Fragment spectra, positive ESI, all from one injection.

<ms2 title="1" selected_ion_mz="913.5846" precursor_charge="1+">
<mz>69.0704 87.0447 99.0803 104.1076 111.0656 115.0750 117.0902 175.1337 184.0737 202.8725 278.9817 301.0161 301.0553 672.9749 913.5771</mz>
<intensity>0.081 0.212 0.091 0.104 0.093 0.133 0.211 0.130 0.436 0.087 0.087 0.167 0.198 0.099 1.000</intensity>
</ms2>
Small ions: 104.1076 C5H14NO+, 87.0447 C4H7O2+, 69.0704 C5H9+. Commonly read as 104.1076 (choline), though other structures fit. No confident formula. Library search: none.

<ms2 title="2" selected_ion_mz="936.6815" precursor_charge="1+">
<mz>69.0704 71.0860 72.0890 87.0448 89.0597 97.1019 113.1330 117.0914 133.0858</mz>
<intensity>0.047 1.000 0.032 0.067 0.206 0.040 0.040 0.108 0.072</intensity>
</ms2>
Small ions: 117.0914 C6H13O2+, 89.0597 C4H9O2+, 87.0448 C4H7O2+, 71.0860 C5H11+. Commonly read as 89.0597 (polyethylene glycol unit), though other structures fit. No confident formula. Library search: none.

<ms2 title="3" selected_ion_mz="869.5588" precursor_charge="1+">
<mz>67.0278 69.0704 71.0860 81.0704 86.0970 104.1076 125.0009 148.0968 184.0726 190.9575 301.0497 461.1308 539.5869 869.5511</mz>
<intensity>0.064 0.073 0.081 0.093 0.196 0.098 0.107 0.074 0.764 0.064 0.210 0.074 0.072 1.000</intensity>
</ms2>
Small ions: 148.0968 C6H14NO3+, 104.1076 C5H14NO+, 86.0970 C5H12N+, 81.0704 C6H9+, 71.0860 C5H11+, 69.0704 C5H9+. No confident formula. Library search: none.

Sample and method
Study organism: Rattus norvegicus
MS platform: Thermo Q Exactive HF-X Orbitrap
Run details: method: positive ion mode, reversed phase HSS T3; chromatography: Reversed phase; ACQUITY UPLC HSS T3 (100 x 2.1mm,1.8um); material: Rat H9C2 cell line
Data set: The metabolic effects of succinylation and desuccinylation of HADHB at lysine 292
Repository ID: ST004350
